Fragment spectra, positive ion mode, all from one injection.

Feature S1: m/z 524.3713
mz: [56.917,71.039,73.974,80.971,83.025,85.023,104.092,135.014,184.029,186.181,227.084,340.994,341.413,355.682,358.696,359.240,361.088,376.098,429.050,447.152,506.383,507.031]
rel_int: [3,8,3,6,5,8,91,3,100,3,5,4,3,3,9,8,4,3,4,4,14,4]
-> Composition C26H55NO7P+; not identified further. This scan alone may not settle the call. RT = 3140 s

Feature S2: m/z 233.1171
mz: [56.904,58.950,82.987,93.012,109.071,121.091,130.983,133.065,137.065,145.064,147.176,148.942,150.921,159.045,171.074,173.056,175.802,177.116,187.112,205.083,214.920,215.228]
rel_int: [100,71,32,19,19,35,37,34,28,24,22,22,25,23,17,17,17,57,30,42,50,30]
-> Ion formula probably C14H17O3+. RT = 3138 s

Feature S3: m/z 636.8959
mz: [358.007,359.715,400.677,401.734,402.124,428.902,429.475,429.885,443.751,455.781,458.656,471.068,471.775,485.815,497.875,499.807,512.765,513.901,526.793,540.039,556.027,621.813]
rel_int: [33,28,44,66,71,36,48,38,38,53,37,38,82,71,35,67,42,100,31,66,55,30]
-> Reads as inorganic or metal-containing ion. Confidence 0.65. RT = 3137 s

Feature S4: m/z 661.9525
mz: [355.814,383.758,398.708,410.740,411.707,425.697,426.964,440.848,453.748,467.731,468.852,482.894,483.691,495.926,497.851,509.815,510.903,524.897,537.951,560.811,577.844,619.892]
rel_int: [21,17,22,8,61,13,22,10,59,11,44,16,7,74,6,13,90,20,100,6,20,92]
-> Reads as inorganic or metal-containing ion. Confidence 0.65. RT = 3141 s

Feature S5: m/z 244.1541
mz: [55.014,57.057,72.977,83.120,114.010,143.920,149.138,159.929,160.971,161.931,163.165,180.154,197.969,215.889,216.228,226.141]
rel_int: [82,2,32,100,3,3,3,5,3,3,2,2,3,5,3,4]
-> Ion formula probably C12H22NO4+. Much of the strong signal is not assigned to this ion. RT = 3138 s

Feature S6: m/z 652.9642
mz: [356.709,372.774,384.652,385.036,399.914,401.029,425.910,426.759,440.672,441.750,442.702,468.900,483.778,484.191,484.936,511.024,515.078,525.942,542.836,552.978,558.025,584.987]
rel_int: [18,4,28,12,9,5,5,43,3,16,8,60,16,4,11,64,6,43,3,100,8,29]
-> Reads as inorganic or metal-containing ion. Confidence 0.65. RT = 3140 s

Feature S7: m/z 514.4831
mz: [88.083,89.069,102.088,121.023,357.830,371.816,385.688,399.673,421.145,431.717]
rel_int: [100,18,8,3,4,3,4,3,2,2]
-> Ion formula probably C31H64NO4+. This scan alone may not settle the call. Much of the strong signal is not assigned to this ion. RT = 3140 s

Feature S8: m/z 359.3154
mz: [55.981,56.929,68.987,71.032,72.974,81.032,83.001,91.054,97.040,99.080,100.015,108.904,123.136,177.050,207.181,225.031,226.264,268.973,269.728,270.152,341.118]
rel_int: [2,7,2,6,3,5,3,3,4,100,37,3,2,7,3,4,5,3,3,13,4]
ion: [null,null,null,null,null,null,null,null,null,"C6H11O+",null,null,null,null,null,null,null,null,null,null,null]
-> Ion formula probably C21H43O4+. Confidence 0.84. RT = 3138 s

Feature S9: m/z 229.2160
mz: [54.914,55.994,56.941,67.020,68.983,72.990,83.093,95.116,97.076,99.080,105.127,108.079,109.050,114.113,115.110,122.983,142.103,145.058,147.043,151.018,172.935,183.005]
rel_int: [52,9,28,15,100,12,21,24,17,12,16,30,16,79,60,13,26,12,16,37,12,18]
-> The ion at 115.110 would be the monomer if this is a proton-bound dimer. Formula: undetermined. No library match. RT = 3140 s

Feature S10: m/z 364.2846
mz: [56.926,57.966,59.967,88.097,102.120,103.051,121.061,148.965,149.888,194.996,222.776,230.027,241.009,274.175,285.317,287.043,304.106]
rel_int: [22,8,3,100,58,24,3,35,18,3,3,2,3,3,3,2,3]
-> Ion formula probably C22H38NO3+. Much of the strong signal is not assigned to this ion. RT = 3138 s

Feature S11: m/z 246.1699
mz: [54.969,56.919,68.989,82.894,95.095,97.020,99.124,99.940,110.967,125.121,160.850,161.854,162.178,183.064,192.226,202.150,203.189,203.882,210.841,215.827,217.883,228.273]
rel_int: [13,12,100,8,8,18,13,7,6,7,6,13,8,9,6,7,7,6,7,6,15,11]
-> Ion formula probably C12H24NO4+. Much of the strong signal is not assigned to this ion. RT = 3140 s

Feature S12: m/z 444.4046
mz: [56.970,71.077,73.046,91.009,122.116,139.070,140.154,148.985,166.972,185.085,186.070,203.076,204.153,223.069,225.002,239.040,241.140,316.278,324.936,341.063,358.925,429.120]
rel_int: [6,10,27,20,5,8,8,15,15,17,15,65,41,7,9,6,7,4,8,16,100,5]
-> Composition C26H54NO4+; not identified further. This scan alone may not settle the call. Much of the strong signal is not assigned to this ion. RT = 3137 s

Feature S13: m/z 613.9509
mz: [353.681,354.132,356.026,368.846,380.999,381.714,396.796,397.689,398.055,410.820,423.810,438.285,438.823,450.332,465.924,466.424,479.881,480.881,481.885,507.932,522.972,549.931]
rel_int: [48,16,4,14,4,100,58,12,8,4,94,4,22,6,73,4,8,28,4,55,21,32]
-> Reads as inorganic or metal-containing ion. Confidence 0.65. RT = 3139 s

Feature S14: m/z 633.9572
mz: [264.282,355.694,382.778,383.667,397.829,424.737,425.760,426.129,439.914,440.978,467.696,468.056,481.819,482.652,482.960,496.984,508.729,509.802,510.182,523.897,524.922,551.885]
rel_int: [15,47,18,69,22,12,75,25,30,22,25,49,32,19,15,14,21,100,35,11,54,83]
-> Reads as inorganic or metal-containing ion. Confidence 0.65. RT = 3140 s

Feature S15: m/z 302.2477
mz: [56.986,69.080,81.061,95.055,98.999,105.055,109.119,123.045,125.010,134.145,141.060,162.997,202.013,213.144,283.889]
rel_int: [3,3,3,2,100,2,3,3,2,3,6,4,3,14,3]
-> Ion formula probably C20H32NO+. Much of the strong signal is not assigned to this ion. RT = 3140 s

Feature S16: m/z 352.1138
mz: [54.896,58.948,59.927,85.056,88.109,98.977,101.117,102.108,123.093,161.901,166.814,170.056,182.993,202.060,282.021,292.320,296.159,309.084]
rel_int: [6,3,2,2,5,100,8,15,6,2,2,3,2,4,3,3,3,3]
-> Ranked ion formulas (unconfirmed): C16H19FN3O3S+, score 0.46. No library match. RT = 3137 s

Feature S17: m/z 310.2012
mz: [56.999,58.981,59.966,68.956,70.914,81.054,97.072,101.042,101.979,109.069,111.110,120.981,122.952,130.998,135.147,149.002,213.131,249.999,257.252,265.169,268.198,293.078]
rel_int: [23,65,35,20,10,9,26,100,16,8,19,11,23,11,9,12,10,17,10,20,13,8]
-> Ion formula probably C17H28NO4+. Much of the strong signal is not assigned to this ion. RT = 3138 s

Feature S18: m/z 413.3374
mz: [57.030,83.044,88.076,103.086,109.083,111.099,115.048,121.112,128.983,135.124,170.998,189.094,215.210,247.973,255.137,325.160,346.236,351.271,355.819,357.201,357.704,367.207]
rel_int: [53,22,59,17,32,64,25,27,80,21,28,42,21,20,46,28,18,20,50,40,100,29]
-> Formula: undetermined. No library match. RT = 3140 s

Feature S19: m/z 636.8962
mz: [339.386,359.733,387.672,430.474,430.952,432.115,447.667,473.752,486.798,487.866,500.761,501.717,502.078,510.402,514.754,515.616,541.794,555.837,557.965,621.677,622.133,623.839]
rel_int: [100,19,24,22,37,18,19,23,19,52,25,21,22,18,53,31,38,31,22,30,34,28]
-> Reads as inorganic or metal-containing ion. Confidence 0.65. RT = 3141 s

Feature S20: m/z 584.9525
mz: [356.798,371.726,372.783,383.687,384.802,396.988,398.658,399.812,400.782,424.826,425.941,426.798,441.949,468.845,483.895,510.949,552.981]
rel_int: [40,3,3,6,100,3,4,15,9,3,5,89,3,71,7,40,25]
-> Reads as inorganic or metal-containing ion. Confidence 0.65. RT = 3139 s

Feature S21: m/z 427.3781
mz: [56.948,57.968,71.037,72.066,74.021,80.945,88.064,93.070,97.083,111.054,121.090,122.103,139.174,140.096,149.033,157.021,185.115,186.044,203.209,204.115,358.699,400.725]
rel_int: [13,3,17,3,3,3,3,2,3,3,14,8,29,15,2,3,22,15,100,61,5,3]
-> Composition C26H51O4+; not identified further. This scan alone may not settle the call. Much of the strong signal is not assigned to this ion. RT = 3140 s

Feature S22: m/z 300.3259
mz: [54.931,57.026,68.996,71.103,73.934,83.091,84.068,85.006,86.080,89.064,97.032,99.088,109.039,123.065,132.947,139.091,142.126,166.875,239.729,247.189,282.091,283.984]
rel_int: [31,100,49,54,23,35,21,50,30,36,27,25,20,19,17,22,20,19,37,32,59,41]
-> Formula: undetermined. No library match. RT = 3139 s

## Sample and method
Source: Homo sapiens
Instrument: Orbitrap Eclipse
Material: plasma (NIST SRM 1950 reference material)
Method: MS/MS in quadrupole linear ion trap
Data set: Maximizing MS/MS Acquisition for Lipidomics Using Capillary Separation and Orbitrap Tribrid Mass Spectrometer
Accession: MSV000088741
